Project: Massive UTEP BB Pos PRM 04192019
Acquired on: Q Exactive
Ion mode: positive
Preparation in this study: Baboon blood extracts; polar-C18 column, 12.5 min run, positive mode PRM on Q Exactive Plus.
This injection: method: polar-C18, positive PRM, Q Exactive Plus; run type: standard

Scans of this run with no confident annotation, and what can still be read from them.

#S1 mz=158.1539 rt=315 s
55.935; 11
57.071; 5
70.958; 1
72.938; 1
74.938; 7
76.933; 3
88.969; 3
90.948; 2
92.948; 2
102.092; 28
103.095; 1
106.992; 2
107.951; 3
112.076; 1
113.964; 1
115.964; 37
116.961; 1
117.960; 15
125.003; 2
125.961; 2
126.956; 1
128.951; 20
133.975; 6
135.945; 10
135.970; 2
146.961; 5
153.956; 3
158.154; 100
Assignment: Ion formula C9H20NO+; adduct and structure open. A better scan would help confirm this.

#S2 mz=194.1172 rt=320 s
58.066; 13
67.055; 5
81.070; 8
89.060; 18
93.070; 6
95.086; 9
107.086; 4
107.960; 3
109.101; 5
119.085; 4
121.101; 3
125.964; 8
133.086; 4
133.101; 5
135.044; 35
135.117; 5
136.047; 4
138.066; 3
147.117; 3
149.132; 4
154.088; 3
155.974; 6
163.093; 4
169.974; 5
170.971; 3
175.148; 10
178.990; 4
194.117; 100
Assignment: Ion C11H16NO2+, likely [M+H]+ of C11H15NO2; structure open. Confidence 0.76.
Assigned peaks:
- 58.066 C3H8N+ (loss of C8H8O2)
- 67.055 C5H7+ (loss of C6H9NO2)
- 81.070 C6H9+ (loss of C5H7NO2)
- 93.070 C7H9+ (loss of C4H7NO2)
- 95.086 C7H11+ (loss of C4H5NO2)
- 107.086 C8H11+ (loss of C3H5NO2)
- 109.101 C8H13+ (loss of C3H3NO2)
- 119.085 C9H11+ (loss of C2H5NO2)
- 121.101 C9H13+ (loss of C2H3NO2)
- 133.101 C10H13+ (loss of CH3NO2)
- 135.044 C8H7O2+ (loss of C3H9N)
- 135.117 C10H15+ (loss of CHNO2)
- 194.117 C11H16NO2+ precursor

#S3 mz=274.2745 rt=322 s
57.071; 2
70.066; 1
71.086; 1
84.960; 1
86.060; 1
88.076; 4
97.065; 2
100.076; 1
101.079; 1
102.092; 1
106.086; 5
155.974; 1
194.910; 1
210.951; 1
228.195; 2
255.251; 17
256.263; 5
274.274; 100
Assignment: Ion C16H36NO2+, likely [M+H]+ of C16H35NO2; structure open. Confidence 0.86.
Assigned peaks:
- 57.071 C4H9+
- 70.066 C4H8N+
- 71.086 C5H11+
- 86.060 C4H8NO+ (loss of C12H28O)
- 88.076 C4H10NO+ (loss of C12H26O)
- 97.065 C6H9O+ (loss of C10H27NO)
- 100.076 C5H10NO+ (loss of C11H26O)
- 102.092 C5H12NO+ (loss of C11H24O)
- 106.086 C4H12NO2+ (loss of C12H24)
- 256.263 C16H34NO+ (loss of H2O)
- 274.274 C16H36NO2+ precursor
Possible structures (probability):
- Lauryldiethanolamine, CCCCCCCCCCCCN(CCO)CCO as [M+H]+ (0.33)
- Palmitic acid, CCCCCCCCCCCCCCCC(=O)O as [M+NH4]+ (0.30)
- something else (0.37)

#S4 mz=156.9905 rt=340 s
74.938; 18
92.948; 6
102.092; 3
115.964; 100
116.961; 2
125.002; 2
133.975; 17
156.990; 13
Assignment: Reads as inorganic or metal-containing ion. Confidence 0.80.

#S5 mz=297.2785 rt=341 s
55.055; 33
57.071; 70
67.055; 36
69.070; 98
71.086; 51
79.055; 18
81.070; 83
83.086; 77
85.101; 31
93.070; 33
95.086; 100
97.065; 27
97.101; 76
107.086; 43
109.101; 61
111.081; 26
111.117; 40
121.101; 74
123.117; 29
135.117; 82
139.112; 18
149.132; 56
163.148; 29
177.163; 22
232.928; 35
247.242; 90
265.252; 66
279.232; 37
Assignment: Tentatively the lipid FA 18:1 methyl ester (C19H36O2, [M+H]+). Confidence 0.64.
Assigned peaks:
- 55.055 C4H7+
- 57.071 C4H9+
- 67.055 C5H7+
- 69.070 C5H9+
- 71.086 C5H11+
- 79.055 C6H7+
- 81.070 C6H9+
- 83.086 C6H11+
- 85.101 C6H13+
- 93.070 C7H9+
- 95.086 C7H11+
- 97.065 C6H9O+
- 97.101 C7H13+
- 107.086 C8H11+ (loss of C11H26O2)
- 109.101 C8H13+ (loss of C11H24O2)
- 111.081 C7H11O+ (loss of C12H26O)
- 111.117 C8H15+ (loss of C11H22O2)
- 121.101 C9H13+ (loss of C10H24O2)
- 123.117 C9H15+ (loss of C10H22O2)
- 135.117 C10H15+ (loss of C9H22O2)
- 139.112 C9H15O+ (loss of C10H22O)
- 149.132 C11H17+ (loss of C8H20O2)
- 163.148 C12H19+ (loss of C7H18O2)
- 247.242 C18H31+ (loss of CH6O2)
- 265.252 C18H33O+ (loss of CH4O)

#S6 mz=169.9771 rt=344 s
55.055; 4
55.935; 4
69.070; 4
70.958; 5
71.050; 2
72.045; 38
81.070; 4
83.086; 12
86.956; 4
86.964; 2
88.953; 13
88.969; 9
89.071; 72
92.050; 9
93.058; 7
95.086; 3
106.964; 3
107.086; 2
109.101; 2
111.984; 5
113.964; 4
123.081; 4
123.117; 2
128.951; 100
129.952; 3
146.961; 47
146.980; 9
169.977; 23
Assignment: Reads as inorganic or metal-containing ion. Confidence 0.80.

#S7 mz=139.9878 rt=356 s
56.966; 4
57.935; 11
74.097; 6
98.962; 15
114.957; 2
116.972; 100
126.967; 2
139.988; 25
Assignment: Reads as inorganic or metal-containing ion. A better scan would help confirm this. Confidence 0.78.

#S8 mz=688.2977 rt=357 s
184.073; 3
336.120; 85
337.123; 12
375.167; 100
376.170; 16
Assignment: Tentative formulas, best first: C35H46NO13+, score 0.11. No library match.
